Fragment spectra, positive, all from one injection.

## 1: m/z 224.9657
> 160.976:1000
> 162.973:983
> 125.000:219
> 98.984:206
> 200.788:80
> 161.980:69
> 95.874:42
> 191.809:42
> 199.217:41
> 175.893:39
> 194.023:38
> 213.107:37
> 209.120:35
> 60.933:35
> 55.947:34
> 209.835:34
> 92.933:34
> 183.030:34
Reads as inorganic or metal-containing ion. Estimated probability 0.80. Elutes at 114 s.

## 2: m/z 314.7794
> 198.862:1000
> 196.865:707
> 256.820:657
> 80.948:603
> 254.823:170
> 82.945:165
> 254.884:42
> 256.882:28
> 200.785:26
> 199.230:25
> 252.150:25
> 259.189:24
Reads as inorganic or metal-containing ion. Estimated probability 0.80. Elutes at 81 s.

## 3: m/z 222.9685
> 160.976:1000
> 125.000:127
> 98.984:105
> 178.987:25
Tentative composition C4H10Cl2O4P+. May be an in-source fragment. Estimated probability 0.71. Elutes at 122 s.

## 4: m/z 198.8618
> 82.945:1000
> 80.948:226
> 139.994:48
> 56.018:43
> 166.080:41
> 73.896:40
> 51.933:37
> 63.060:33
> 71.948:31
Reads as inorganic or metal-containing ion. Estimated probability 0.65. Elutes at 91 s.

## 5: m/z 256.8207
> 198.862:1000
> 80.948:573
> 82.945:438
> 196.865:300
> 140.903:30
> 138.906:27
Reads as inorganic or metal-containing ion. Estimated probability 0.80. Elutes at 84 s.

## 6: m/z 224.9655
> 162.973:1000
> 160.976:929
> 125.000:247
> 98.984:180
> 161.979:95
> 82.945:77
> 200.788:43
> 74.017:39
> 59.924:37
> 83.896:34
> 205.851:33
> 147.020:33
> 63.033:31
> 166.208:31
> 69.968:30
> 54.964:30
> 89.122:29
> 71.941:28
Reads as inorganic or metal-containing ion. Estimated probability 0.80. Elutes at 98 s.

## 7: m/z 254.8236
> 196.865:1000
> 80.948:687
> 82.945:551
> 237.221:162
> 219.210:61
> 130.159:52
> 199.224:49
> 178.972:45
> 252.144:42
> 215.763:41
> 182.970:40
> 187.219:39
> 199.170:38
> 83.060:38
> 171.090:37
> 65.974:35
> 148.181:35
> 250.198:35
Reads as inorganic or metal-containing ion. Estimated probability 0.80. Elutes at 91 s.

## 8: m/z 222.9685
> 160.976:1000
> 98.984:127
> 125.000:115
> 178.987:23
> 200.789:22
Tentative composition C4H10Cl2O4P+. May be an in-source fragment. Estimated probability 0.71. Elutes at 117 s.

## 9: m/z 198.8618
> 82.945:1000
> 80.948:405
Reads as inorganic or metal-containing ion. Estimated probability 0.65. Elutes at 80 s.

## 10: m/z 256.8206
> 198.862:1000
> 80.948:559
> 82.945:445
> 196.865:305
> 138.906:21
Reads as inorganic or metal-containing ion. Estimated probability 0.80. Elutes at 89 s.

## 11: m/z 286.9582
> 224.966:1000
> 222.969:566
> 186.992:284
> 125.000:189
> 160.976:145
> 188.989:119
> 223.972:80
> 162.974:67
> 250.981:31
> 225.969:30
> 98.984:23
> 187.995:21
Tentative composition C6H13Cl3O4P+. What was isolated is the M+2 isotope of that ion. Estimated probability 0.89. Elutes at 113 s.

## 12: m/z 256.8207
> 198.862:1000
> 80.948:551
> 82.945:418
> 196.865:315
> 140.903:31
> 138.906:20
Reads as inorganic or metal-containing ion. Estimated probability 0.80. Elutes at 79 s.

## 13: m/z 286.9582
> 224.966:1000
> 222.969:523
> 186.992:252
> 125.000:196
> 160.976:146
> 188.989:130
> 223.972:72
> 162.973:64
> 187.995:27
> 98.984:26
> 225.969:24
Composition C6H13Cl3O4P+; not identified further. What was isolated is the M+2 isotope of that ion. Elutes at 102 s.

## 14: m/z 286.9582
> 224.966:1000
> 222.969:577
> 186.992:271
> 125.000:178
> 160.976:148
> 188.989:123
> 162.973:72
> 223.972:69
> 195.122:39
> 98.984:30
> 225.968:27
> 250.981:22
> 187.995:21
Tentative composition C6H13Cl3O4P+. What was isolated is the M+2 isotope of that ion. Estimated probability 0.90. Elutes at 128 s.

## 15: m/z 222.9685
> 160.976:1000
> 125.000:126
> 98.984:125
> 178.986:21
Tentative composition C4H10Cl2O4P+. May be an in-source fragment. Estimated probability 0.71. Elutes at 112 s.

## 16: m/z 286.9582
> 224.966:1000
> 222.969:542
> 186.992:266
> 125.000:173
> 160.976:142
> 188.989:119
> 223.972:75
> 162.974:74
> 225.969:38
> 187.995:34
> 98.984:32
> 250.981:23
Composition C6H13Cl3O4P+; not identified further. What was isolated is the M+2 isotope of that ion. Estimated probability 0.91. Elutes at 123 s.

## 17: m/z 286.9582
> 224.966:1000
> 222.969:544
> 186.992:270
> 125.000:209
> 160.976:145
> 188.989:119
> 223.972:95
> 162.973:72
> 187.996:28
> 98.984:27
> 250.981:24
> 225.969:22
Composition C6H13Cl3O4P+; not identified further. What was isolated is the M+2 isotope of that ion. Estimated probability 0.91. Elutes at 107 s.

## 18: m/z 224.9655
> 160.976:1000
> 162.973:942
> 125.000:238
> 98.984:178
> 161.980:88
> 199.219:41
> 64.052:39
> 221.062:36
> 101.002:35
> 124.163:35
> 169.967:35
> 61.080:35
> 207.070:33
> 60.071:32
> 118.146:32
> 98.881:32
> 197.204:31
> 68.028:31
Reads as inorganic or metal-containing ion. Estimated probability 0.80. Elutes at 108 s.

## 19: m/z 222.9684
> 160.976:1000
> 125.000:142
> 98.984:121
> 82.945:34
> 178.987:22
Tentative composition C4H10Cl2O4P+. May be an in-source fragment. Estimated probability 0.71. Elutes at 96 s.

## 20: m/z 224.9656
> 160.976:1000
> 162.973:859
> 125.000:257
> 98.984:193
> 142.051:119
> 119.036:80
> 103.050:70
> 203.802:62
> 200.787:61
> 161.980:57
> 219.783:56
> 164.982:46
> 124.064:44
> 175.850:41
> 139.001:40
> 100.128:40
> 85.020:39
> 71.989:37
Reads as inorganic or metal-containing ion. Estimated probability 0.80. Elutes at 62 s.

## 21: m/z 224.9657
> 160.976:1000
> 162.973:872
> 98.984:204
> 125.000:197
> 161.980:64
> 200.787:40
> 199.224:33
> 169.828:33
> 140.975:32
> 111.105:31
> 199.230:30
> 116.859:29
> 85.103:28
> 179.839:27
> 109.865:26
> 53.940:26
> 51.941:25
Reads as inorganic or metal-containing ion. Estimated probability 0.80. Elutes at 103 s.

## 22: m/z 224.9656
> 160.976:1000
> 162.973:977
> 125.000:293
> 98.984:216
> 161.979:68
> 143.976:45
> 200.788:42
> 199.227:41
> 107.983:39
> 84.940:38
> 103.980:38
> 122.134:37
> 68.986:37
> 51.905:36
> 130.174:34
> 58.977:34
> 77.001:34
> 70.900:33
Reads as inorganic or metal-containing ion. Estimated probability 0.80. Elutes at 124 s.

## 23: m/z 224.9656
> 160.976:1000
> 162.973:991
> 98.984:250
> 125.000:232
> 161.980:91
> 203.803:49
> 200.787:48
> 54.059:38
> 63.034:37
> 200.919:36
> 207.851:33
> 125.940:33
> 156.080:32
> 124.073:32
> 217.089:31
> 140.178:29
Reads as inorganic or metal-containing ion. Estimated probability 0.80. Elutes at 119 s.

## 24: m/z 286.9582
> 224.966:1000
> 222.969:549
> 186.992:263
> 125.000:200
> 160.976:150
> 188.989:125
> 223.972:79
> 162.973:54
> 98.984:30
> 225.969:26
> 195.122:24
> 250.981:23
Tentative composition C6H13Cl3O4P+. What was isolated is the M+2 isotope of that ion. Estimated probability 0.90. Elutes at 118 s.

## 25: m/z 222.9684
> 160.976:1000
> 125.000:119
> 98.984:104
Tentative composition C4H10Cl2O4P+. May be an in-source fragment. Estimated probability 0.71. Elutes at 106 s.

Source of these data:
Mass spectrometer: LTQ Orbitrap
Study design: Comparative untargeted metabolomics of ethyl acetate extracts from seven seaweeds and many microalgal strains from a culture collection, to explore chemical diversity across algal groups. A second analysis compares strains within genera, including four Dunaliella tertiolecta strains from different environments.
Run details: run type: blank
Title: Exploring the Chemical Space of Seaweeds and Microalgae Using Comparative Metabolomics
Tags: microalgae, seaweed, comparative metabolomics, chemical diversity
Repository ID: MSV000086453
